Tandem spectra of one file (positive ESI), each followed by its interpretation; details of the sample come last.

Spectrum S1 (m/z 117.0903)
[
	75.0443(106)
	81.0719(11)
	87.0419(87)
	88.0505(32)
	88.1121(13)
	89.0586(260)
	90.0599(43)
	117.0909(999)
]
The ion is C6H13O2+. A better scan would help confirm this. It comes off at 3.8 min.

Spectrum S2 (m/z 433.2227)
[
	107.0476(381)
	131.0484(335) C9H7O+
	132.0533(135)
	133.0626(115)
	147.0782(174)
	159.0792(187)
	173.0608(159) C11H9O2+
	173.0936(242)
	187.1105(242) C13H15O+
	203.0693(179) C12H11O3+
	217.1548(177)
	235.1674(247)
	249.1463(159)
	253.1773(116)
	307.1691(999) C21H23O2+ (loss of C3H10O5)
	308.1747(205)
	333.1854(167) C23H25O2+ (loss of CH8O5)
	349.1784(150) C23H25O3+ (loss of CH8O4)
	361.1795(382) C24H25O3+ (loss of H8O4)
	362.1913(118)
	379.1898(196) C24H27O4+ (loss of 3 H2O)
	431.2648(164)
]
Likely formula C24H32O7 ([M+H]+, ion C24H33O7+). A better scan would help confirm this. (p = 0.70). It comes off at 3.8 min.
Ranked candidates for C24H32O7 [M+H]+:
  CCOC(=O)OC1(C(=O)CO)CCC2C3CCC4=CC(=O)C=CC4(C)C3C(O)CC21C: 0.15
  something else: 0.85

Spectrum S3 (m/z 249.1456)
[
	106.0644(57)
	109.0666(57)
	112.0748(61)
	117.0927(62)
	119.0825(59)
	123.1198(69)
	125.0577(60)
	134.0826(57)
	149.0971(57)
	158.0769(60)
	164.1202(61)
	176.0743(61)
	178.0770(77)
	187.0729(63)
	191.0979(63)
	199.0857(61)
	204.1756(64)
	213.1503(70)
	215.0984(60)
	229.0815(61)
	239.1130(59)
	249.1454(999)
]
Best ion formula, uncertain: C13H22NaO3+. It comes off at 3.8 min.

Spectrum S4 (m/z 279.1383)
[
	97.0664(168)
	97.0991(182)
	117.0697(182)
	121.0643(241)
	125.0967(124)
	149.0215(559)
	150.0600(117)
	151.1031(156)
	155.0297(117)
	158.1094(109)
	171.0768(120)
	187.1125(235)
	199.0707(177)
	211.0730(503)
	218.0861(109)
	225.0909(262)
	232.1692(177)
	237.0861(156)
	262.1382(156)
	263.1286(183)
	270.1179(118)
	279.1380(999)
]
Best ion formula, uncertain: C19H19O2+. A better scan would help confirm this. Some main peaks are unassigned, so the spectrum may be mixed. It comes off at 3.8 min.

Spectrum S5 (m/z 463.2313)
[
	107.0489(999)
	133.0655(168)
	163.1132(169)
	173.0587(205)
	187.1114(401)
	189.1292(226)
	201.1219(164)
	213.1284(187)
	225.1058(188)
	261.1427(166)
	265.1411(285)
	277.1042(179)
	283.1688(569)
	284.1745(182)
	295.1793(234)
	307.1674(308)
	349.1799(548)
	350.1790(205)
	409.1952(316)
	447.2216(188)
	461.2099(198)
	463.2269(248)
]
The ion is C25H35O8+. A better scan would help confirm this. It comes off at 3.8 min.

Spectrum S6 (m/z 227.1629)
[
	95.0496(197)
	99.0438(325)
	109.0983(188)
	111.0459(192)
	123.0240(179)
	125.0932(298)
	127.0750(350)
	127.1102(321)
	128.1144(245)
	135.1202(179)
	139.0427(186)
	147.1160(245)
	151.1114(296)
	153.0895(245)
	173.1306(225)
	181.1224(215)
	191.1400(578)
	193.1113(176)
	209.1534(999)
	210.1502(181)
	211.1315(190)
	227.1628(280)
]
The ion is C13H23O3+. A better scan would help confirm this. It comes off at 3.8 min.

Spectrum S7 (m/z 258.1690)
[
	86.0594(233) C4H8NO+ (loss of C9H16O3)
	89.0609(108)
	95.0828(145)
	99.0489(97)
	104.0698(196) C4H10NO2+ (loss of C9H14O2)
	107.0845(159) C8H11+ (loss of C5H13NO4)
	109.0978(125)
	111.0452(101)
	123.0417(111)
	137.0979(115)
	138.1034(101)
	139.1154(111)
	142.1213(195)
	154.1597(99) C10H20N+ (loss of C3H4O4)
	155.1068(999) C9H15O2+ (loss of C4H9NO2)
	156.1091(156)
	181.0830(96)
	199.1363(128)
	201.1699(99)
	223.1315(132) C13H19O3+ (loss of H2O + NH3)
	240.1577(330)
	258.1681(711) precursor
]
Likely formula C13H23NO4 ([M+H]+, ion C13H24NO4+). A better scan would help confirm this. (p = 0.75). It comes off at 3.8 min.

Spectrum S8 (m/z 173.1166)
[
	81.0701(118) C6H9+ (loss of C3H8O3)
	85.0309(103)
	87.0442(94) C4H7O2+ (loss of C5H10O)
	92.0595(112)
	94.0714(97)
	95.0849(512) C7H11+ (loss of C2H6O3)
	96.0895(186)
	99.0485(139)
	109.0978(246)
	113.0958(387) C7H13O+ (loss of C2H4O2)
	119.0874(152)
	125.1479(94)
	127.1105(122)
	128.1167(106)
	137.0939(202)
	138.1043(100)
	139.0545(97)
	139.1342(111)
	155.1062(999) C9H15O2+ (loss of H2O)
	156.1095(103)
	156.1383(97)
	173.1190(176) precursor
]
Best ion formula, uncertain: C9H17O3+. A better scan would help confirm this. (p = 0.71). It comes off at 3.9 min.
Ranked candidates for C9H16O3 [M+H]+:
  4-oxononanoic acid, CCCCCC(=O)CCC(=O)O: 0.13
  6-(2-hydroxybutyl)oxan-2-one, CCC(O)CC1CCCC(=O)O1: 0.04
  something else: 0.83

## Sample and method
Listed for the study as a whole: Homo sapiens, environmental samples
Instrument: maXis
Preparation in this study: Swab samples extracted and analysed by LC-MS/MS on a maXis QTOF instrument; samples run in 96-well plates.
Material: house wall surface
Study: Amazon skin and environmental samples
Keywords: Amazon, skin, environment
Repository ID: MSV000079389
